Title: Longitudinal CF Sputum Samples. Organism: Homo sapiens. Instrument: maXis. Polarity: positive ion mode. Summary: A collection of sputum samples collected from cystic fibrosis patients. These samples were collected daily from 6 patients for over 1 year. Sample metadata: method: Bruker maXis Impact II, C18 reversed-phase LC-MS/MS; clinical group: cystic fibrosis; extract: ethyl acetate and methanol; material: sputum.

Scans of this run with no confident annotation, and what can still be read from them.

spec = Spectrum(spectrum_id="S1", selected_ion_mz=728.5568, rt_seconds=732, masses=[146.9783,184.0712,337.2721,339.2857,340.2927,363.2877,466.3261,521.4720,543.4363,544.5118,589.5518,667.4448,669.4984,726.4905], heights=[77,999,143,317,77,42,51,41,48,49,67,52,59,70], annotation=["","C5H15NO4P+","C21H37O3+","C21H39O3+","","C23H39O3+","C23H49NO6P+","","","","C39H73O3+","","",""])
Assignment: Best ion formula, uncertain: C41H79NO7P+.

spec = Spectrum(spectrum_id="S2", selected_ion_mz=850.6656, rt_seconds=733, masses=[86.0953,98.0961,104.1033,146.9850,184.0722,299.0609,355.0778,478.2881,665.5759,780.5579,783.5782,790.5701,791.5905,794.5931,795.6043,846.6271,847.5691,848.6503,850.6595], heights=[127,54,43,57,999,48,42,42,76,84,41,54,102,42,54,59,43,125,227], annotation=["C5H12N+","C6H12N+","","","C5H15NO4P+","","","C23H45NO7P+","C38H82O6P+","","","","C47H84O7P+","","","","","","C50H93NO7P+ (precursor)"])
Assignment: Probably PC O-42:5, C50H92NO7P, as [M+H]+. (p = 0.75)

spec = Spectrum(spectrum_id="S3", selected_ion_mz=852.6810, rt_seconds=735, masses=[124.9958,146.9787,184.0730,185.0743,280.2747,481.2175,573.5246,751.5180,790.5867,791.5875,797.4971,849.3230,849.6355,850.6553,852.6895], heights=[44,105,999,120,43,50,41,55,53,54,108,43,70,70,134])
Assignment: Probably PC O-42:4, C50H94NO7P, as [M+H]+. (p = 0.75)

spec = Spectrum(spectrum_id="S4", selected_ion_mz=728.5572, rt_seconds=737, masses=[97.1016,109.0977,135.1183,184.0723,264.2733,294.3151,337.2739,338.2782,339.2871,340.3002,363.2923,390.2735,521.4559,542.4874,544.4289,544.5031,545.4451,589.5538,667.4487,668.4880,682.4861,725.5291,726.5029], heights=[64,54,95,999,76,51,116,43,226,79,220,40,65,46,56,41,46,66,60,42,68,74,178], annotation=["","","","C5H15NO4P+","","C20H40N+","C24H35N+•","","C21H39O3+","","","","C33H61O4+","C36H64NO2+","","C36H66NO2+","","C39H73O3+","","","","",""])
Assignment: Best ion formula, uncertain: C41H79NO7P+. Class: Glycerophospholipids. (p = 0.58)

spec = Spectrum(spectrum_id="S5", selected_ion_mz=726.5347, rt_seconds=741, masses=[107.0805,136.0868,146.9812,184.0707,185.0724,261.2552,264.2682,282.2789,305.2806,331.2090,335.2511,337.2698,339.2888,363.2897,388.2559,390.2704,437.2874,521.4431,540.4686,541.4692,543.4414,544.4571,666.4843,667.4276,681.4808,682.4774,724.5239,726.5297], heights=[84,91,133,999,132,93,301,111,80,84,76,313,257,276,112,150,75,75,103,96,123,91,104,105,240,126,200,108], annotation=["","","","C5H15NO4P+","","C19H33+","C18H34N+","","C21H37O+","","","C21H37O3+","","C26H37N+•","C20H39NO4P+","C24H38O4+•","","","","","","","C38H69NO6P+","","C39H70O7P+","C38H69NO7P+","",""])
Assignment: Ion C41H77NO7P+, likely [M+H]+ of C41H76NO7P; structure open. A better scan would help confirm this. (p = 0.86)

spec = Spectrum(spectrum_id="S6", selected_ion_mz=752.5559, rt_seconds=743, masses=[91.0795,146.9809,164.0040,184.0725,185.0740,186.0772,305.2836,307.3001,337.2757,339.2758,361.2715,362.2726,363.2820,385.2769,392.2904,547.4786,571.4582,572.4761,611.5366,613.5676,693.4510,693.4858,695.4610,709.5145,748.6272,750.5272,750.5850,752.5618], heights=[96,389,223,999,341,186,116,142,202,87,778,247,199,178,454,140,125,110,200,123,118,148,326,124,106,137,284,232], annotation=["","","","C5H15NO4P+","","","","","C24H35N+•","","C23H37O3+","","","","","C32H68O4P+","","","C41H71O3+","","","","","C41H74O7P+","","","",""])
Assignment: Best ion formula, uncertain: C43H79NO7P+. Class: Glycerophospholipids. (p = 0.75)

spec = Spectrum(spectrum_id="S7", selected_ion_mz=824.6487, rt_seconds=743, masses=[124.9976,146.9808,164.0077,184.0715,185.0831,223.0912,330.3492,383.1767,752.5200,765.5381,776.4871,820.6153,822.5353,822.6442,824.6431], heights=[47,55,44,999,49,72,43,47,72,42,50,43,63,149,129], annotation=["C2H6O4P+","","","C5H15NO4P+","","","","","","","","","","","C48H91NO7P+ (precursor)"])
Assignment: Probably PC O-40:4, C48H90NO7P, as [M+H]+. (p = 0.75)

spec = Spectrum(spectrum_id="S8", selected_ion_mz=728.5557, rt_seconds=744, masses=[146.9803,164.0089,184.0714,185.0983,264.2661,337.2730,339.2852,340.2922,363.2877,390.2740,543.4434,667.4173,710.5859,725.4836,725.5249,726.5019,726.5917], heights=[40,81,999,44,168,73,208,74,48,62,44,62,40,44,45,49,54], annotation=["","C4H7NO4P+","C5H15NO4P+","","C18H34N+","","C21H39O3+","","C23H39O3+","","","","","","","",""])
Assignment: Ion C41H79NO7P+, likely [M+H]+ of C41H78NO7P; structure open. (p = 0.75)

spec = Spectrum(spectrum_id="S9", selected_ion_mz=728.5551, rt_seconds=748, masses=[146.9817,163.1492,184.0724,185.0751,337.2767,339.2875,340.2927,363.2896,390.2702,392.2921,543.4354,725.6030,726.5104], heights=[165,54,999,46,74,250,64,102,71,49,78,41,81], annotation=["","","C5H15NO4P+","","","C21H39O3+","","C26H37N+•","","C27H38NO+","","",""])
Assignment: Ion C41H79NO7P+, likely [M+H]+ of C41H78NO7P; structure open. (p = 0.75)

spec = Spectrum(spectrum_id="S10", selected_ion_mz=738.5403, rt_seconds=750, masses=[86.0941,112.1212,146.9811,149.0547,177.0531,184.0714,221.0444,223.0613,239.0549,240.0513,257.0713,279.2684,351.1737,391.2552,409.2585,521.3885,535.5059,537.5224,555.4974,559.5023,599.4879,679.4720,681.4619,681.5026,683.4982,735.6020,736.5696,738.5341], heights=[113,95,353,127,163,999,159,129,856,171,110,152,90,316,87,257,93,271,91,221,99,402,86,97,305,107,116,441], annotation=["","","","","C10H9O3+","C5H15NO4P+","","C14H9NO2+•","","C11H13O4P+•","","","","C20H40O5P+","","C28H58O6P+","C35H67O3+","","","C37H67O3+","","","","","","","",""])
Assignment: Tentatively the lipid PC O-34:5 (C42H76NO7P, [M+H]+). (p = 0.65)

spec = Spectrum(spectrum_id="S11", selected_ion_mz=728.5586, rt_seconds=750, masses=[135.1201,184.0712,185.0749,264.2705,305.2830,337.2751,339.2870,363.2908,364.2920,543.4370,587.5388,667.4313,669.5018,725.5463,726.5003,726.5831], heights=[62,999,46,41,44,95,237,102,48,60,44,65,46,74,88,43], annotation=["","C5H15NO4P+","","","C21H37O+","","C21H39O3+","C26H37N+•","","","C39H71O3+","","","","",""])
Assignment: Best ion formula, uncertain: C41H79NO7P+. (p = 0.58)

spec = Spectrum(spectrum_id="S12", selected_ion_mz=810.6006, rt_seconds=751, masses=[146.9806,184.0720,185.0729,624.5024,627.5354,751.5264,752.5160,806.5729,807.5681,810.5964], heights=[83,999,45,58,53,90,44,67,96,163], annotation=["","C5H15NO4P+","","","","C43H76O8P+","C42H75NO8P+","","","C46H85NO8P+ (precursor)"])
Assignment: Probably PC 38:4, C46H84NO8P, as [M+H]+. (p = 0.82)

spec = Spectrum(spectrum_id="S13", selected_ion_mz=728.5604, rt_seconds=751, masses=[83.0833,122.9618,139.1146,146.9865,148.9769,163.1504,184.0716,185.0721,294.3115,307.2944,308.2964,337.2700,339.2921,363.2853,364.2605,543.4325,585.5299,668.4765,725.5348,725.5857,726.5084,728.5580], heights=[56,43,40,59,41,58,999,40,46,50,42,215,302,140,46,77,62,52,71,43,81,44], annotation=["","","","","","","C5H15NO4P+","","C20H40N+","","","C21H37O3+","","C23H39O3+","","","C36H74O3P+","","","","","C41H79NO7P+ (precursor)"])
Assignment: Best ion formula, uncertain: C41H79NO7P+. A better scan would help confirm this. (p = 0.89)

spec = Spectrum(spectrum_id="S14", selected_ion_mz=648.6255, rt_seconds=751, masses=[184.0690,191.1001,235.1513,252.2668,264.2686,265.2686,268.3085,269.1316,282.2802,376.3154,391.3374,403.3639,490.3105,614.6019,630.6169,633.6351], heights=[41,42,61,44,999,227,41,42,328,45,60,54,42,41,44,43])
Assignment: Composition C42H82NO3+; not identified further. A better scan would help confirm this.

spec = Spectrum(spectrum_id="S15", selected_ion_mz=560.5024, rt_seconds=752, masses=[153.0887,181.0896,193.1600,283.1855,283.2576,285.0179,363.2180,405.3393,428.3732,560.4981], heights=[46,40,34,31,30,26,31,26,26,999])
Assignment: Composition C34H67NNaO3+; not identified further. Another ion of the same compound would help confirm this.

spec = Spectrum(spectrum_id="S16", selected_ion_mz=726.5410, rt_seconds=753, masses=[95.0835,97.0953,107.0834,121.0998,146.9787,164.0046,175.1502,184.0716,185.0759,186.0739,279.2611,337.2697,338.2781,339.2861,363.2881,390.2819,391.2923,544.5026,561.5258,583.5443,584.4978,666.4804,681.4832,682.4845,683.4897,722.5884,724.5269,726.5495], heights=[102,191,98,206,284,168,131,999,163,186,146,333,149,401,483,103,130,142,102,144,105,102,273,134,108,109,278,227], annotation=["","","","C9H13+","","","","C5H15NO4P+","","","","C21H37O3+","C17H41NO3P+","C21H39O3+","C23H39O3+","","C21H44O4P+","C36H66NO2+","C40H67N+•","C40H71O2+","C38H66NO3+","C38H69NO6P+","C39H70O7P+","","","","",""])
Assignment: Best ion formula, uncertain: C41H77NO7P+.

spec = Spectrum(spectrum_id="S17", selected_ion_mz=648.6279, rt_seconds=753, masses=[109.0979,121.0981,123.0448,136.1177,167.0766,173.1312,184.0830,193.2005,250.2495,252.2680,253.2751,264.2659,264.3306,265.2769,266.2950,282.2800,284.2989,349.3587,401.3703,500.4554,560.5084,612.6209,615.6185,631.6328,646.4297,646.5950], heights=[84,115,89,56,79,84,123,83,51,195,65,999,64,187,50,552,78,57,63,65,67,60,96,148,53,58], annotation=["","","","","","C13H17+","","","C17H32N+","C17H34N+","","C18H34N+","","","","","","","","","","","","","",""])
Assignment: Ion C42H82NO3+, likely [M+H]+ of C42H81NO3; structure open. (p = 0.97)

spec = Spectrum(spectrum_id="S18", selected_ion_mz=764.5544, rt_seconds=755, masses=[146.9818,184.0718,563.5433,709.5129], heights=[52,999,49,138], annotation=["C4H4O4P+","","",""])
Assignment: Best ion formula, uncertain: C42H80NNaO7P+. (p = 0.64)

spec = Spectrum(spectrum_id="S19", selected_ion_mz=790.5715, rt_seconds=758, masses=[184.0721,731.4992,732.5076,735.5297,788.6057,790.5746], heights=[999,160,63,61,40,136], annotation=["","","","C43H76O7P+","","C44H82NNaO7P+ (precursor)"])
Assignment: Best ion formula, uncertain: C44H82NNaO7P+. Class: Glycerophospholipids. (p = 0.74)
